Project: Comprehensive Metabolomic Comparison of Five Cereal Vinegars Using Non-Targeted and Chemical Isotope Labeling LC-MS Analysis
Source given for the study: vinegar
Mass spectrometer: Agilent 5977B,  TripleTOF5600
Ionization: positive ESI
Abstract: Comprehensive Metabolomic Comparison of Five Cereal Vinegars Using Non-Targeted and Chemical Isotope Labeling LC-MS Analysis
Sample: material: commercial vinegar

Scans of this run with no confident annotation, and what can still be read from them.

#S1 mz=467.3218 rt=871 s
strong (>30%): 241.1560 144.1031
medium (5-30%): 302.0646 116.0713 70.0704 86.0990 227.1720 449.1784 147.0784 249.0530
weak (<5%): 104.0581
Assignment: Fragments with one fitting formula: 144.1031 C7H14NO2+, 116.0713 C5H10NO2+.

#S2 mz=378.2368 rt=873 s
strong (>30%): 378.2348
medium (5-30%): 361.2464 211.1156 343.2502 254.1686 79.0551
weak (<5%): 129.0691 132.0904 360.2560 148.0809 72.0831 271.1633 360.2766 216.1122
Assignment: Fragments with one fitting formula: 79.0551 C6H7+.

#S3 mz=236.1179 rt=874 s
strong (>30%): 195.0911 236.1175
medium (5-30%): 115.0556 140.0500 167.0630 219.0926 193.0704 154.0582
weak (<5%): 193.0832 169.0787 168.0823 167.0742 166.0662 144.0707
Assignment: Ranked ion formulas (unconfirmed): C15H14N3+ (score 0.95, explains 50%). The first would be C15H13N3 as [M+H]+. If C15H14N3+: peaks explained: 219.0926 C15H11N2+, 195.0911 C13H11N2+, 140.0500 C10H6N+.

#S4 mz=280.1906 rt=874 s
strong (>30%): 280.1891 [C16H26NO3+ precursor] 262.1798 [C16H24NO2+] 149.0221 150.0263 234.1864 [C15H24NO+]
medium (5-30%): 122.0609 [C7H8NO+] 136.0759 [C8H10NO+] 120.0794 179.1300 [C11H17NO+•] 86.0986 178.0465 190.1215 [C12H16NO+] 202.0517 149.0818
Assignment: C16H26NO3+; most likely C16H25NO3 as [M+H]+. No structure assigned.

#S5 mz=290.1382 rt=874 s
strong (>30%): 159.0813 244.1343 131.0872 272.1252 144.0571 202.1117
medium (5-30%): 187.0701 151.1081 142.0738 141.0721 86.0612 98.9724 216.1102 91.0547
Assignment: C16H20NO4+; most likely C16H19NO4 as [M+H]+. No structure assigned.

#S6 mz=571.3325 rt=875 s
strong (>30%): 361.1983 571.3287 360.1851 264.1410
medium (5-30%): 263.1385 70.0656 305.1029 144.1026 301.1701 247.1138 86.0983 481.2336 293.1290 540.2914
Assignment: Fragments with one fitting formula: 144.1026 C7H14NO2+, 70.0656 C4H8N+. Often a marker: 70.0656 (proline immonium); isomers are possible.

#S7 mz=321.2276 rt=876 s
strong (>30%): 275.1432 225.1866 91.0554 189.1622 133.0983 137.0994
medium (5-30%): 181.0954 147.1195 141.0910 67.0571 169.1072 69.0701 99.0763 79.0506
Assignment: Fragments with one fitting formula: 91.0554 C7H7+, 69.0701 C5H9+. Often a marker: 91.0554 (benzyl or tropylium); isomers are possible.

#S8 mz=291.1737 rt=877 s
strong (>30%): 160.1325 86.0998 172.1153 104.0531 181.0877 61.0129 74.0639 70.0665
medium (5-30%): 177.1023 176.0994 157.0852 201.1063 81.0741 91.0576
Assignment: C13H27N2O3S+; most likely C13H26N2O3S as [M+H]+. No structure assigned.

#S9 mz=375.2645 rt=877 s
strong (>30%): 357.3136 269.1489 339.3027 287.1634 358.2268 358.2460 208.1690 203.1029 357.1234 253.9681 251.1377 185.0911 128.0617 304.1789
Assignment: Unknown.

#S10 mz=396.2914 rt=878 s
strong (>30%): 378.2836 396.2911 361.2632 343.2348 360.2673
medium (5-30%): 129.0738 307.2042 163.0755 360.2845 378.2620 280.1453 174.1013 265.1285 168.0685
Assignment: Unknown.

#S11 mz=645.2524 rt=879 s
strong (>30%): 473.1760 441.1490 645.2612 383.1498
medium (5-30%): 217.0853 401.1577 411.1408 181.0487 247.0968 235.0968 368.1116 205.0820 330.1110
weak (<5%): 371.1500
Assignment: Ranked ion formulas (unconfirmed): C37H43O6P2+ (score 0.20, explains 97%).

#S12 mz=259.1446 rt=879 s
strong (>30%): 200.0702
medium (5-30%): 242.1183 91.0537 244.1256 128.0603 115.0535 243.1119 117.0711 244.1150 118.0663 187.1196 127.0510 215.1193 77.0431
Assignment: Ranked ion formulas (unconfirmed): C15H19N2O2+ (score 0.88, explains 65%). The first would be C15H18N2O2 as [M+H]+. If C15H19N2O2+: fragment formulas: 243.1119 C14H15N2O2+, 242.1183 C15H16NO2+, 215.1193 C13H15N2O+, 200.0702 C12H10NO2+, 127.0510 C5H7N2O2+, 118.0663 C8H8N+, 117.0711 C9H9+, 115.0535 C9H7+, 91.0537 C7H7+. Neutral losses: NH3 to 242.1183, C3H9N to 200.0702.

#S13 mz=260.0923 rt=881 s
strong (>30%): 214.0864 [C13H12NO2+] 103.0537 [C8H7+] 243.1089
medium (5-30%): 112.0375 245.1154 244.1168 79.0543 [C6H7+] 77.0381 [C6H5+] 107.0439 51.0235 [C4H3+] 201.0753 200.0790 91.0569 136.0989
Assignment: C14H14NO4+; most likely C14H13NO4 as [M+H]+. No structure assigned.

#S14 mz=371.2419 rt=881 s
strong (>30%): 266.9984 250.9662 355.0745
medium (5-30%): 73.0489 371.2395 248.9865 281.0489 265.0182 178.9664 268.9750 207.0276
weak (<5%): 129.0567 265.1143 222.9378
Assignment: Likely siloxane background ion.

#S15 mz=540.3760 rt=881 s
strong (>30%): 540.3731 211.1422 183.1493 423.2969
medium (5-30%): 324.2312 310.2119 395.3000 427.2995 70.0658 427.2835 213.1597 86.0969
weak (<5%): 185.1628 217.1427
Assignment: Fragments with one fitting formula: 86.0969 C5H12N+, 70.0658 C4H8N+. Often a marker: 86.0969 (leucine or isoleucine immonium), 70.0658 (proline immonium); isomers are possible.

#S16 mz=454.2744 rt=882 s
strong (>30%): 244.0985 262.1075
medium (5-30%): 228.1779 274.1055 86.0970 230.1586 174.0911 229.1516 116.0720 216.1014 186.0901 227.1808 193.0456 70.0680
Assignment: C22H37N4O6+; most likely C22H36N4O6 as [M+H]+. No structure assigned. The selected precursor is its M+1 isotope peak.

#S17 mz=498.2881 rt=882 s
strong (>30%): 229.1488 86.0971 [C5H12N+] 129.1025 385.2051 [C20H33O5S+] 72.0790
medium (5-30%): 70.0679 328.1898 [C17H28O6+•] 277.2108 144.1096 120.0836 [C5H14NS+] 480.1489 136.0768 [C8H10NO+] 227.1796 [C17H23+] 197.1298
Assignment: Best ion formula, uncertain: C26H44NO6S+. The call may need more than this one scan.
Candidates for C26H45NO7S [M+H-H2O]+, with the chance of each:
Taurocholic acid, CC(CCC(=O)NCCS(=O)(=O)O)C1CCC2C3C(O)CC4CC(O)CCC4(C)C3CC(O)C12C 0.26
not listed 0.74

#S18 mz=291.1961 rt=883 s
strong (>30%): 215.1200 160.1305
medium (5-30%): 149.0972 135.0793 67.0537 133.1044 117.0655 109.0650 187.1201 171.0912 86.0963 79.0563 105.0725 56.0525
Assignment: Fragments with one fitting formula: 149.0972 C10H13O+, 86.0963 C5H12N+, 67.0537 C5H7+.

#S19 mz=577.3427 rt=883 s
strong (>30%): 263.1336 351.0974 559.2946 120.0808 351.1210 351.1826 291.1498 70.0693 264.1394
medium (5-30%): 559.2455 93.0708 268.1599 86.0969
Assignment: Fragments with one fitting formula: 120.0808 C8H10N+, 93.0708 C7H9+, 86.0969 C5H12N+. Often a marker: 120.0808 (phenylalanine immonium); isomers are possible.

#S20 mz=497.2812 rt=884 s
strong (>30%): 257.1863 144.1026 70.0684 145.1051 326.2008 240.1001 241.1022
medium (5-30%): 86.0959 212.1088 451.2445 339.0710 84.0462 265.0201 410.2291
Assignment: Fragments with one fitting formula: 144.1026 C7H14NO2+, 86.0959 C5H12N+. Often a marker: 86.0959 (leucine or isoleucine immonium); isomers are possible.

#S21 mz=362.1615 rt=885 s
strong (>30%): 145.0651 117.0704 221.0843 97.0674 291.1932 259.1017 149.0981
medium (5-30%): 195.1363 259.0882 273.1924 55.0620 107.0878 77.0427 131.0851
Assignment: Fragments with one fitting formula: 131.0851 C10H11+, 117.0704 C9H9+.

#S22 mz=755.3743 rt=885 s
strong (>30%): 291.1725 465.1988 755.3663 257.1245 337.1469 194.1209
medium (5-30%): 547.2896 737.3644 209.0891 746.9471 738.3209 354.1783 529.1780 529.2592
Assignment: Ranked ion formulas (unconfirmed): C40H55N2O12+ (score 0.16, explains 75%). Neutral losses: H2O to 737.3644.

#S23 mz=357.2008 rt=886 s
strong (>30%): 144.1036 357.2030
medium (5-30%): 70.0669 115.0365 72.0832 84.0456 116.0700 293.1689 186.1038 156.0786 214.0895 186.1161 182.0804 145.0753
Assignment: Fragments with one fitting formula: 116.0700 C5H10NO2+, 84.0456 C4H6NO+. Often a marker: 84.0456 (glutamate or glutamine fragment); isomers are possible.

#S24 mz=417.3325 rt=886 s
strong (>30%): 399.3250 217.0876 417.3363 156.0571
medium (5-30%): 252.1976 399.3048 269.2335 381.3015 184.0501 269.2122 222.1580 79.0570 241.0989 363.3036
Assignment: No annotation.

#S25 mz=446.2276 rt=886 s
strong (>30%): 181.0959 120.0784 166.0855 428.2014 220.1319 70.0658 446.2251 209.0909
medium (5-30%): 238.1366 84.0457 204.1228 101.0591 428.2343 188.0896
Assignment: Ranked ion formulas (unconfirmed): C23H32N3O6+ (score 0.12, explains 70%). Fragments with one fitting formula: 70.0658 C4H8N+. Often a marker: 70.0658 (proline immonium); isomers are possible.

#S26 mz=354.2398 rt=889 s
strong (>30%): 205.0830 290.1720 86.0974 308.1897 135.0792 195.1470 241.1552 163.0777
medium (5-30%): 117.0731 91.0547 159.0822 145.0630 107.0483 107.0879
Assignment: Best ion formula, uncertain: C18H32N3O4+. This scan alone may not settle the call. Some main peaks are unassigned, so the spectrum may be mixed.

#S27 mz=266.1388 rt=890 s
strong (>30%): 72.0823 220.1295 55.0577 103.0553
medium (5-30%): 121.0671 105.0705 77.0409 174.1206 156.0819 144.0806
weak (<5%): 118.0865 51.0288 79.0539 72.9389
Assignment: Best ion formula, uncertain: C14H20NO4+. The call may need more than this one scan.

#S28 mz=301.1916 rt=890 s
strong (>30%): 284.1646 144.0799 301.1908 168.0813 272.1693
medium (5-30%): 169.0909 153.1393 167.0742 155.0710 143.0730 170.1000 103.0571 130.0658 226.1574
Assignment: Ranked ion formulas (unconfirmed): C18H25N2O2+ (score 0.94, explains 56%). The first would be C18H24N2O2 as [M+H]+. If C18H25N2O2+: peaks explained: 284.1646 C18H22NO2+, 226.1574 C16H20N+, 168.0813 C12H10N+, 153.1393 C9H17N2+, 144.0799 C10H10N+, 130.0658 C9H8N+. Neutral losses: NH3 to 284.1646.

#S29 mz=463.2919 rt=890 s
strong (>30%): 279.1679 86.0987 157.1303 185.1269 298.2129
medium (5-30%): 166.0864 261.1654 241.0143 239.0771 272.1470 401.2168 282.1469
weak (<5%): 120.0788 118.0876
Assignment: C24H39N4O5+; most likely C24H38N4O5 as [M+H]+. No structure assigned.
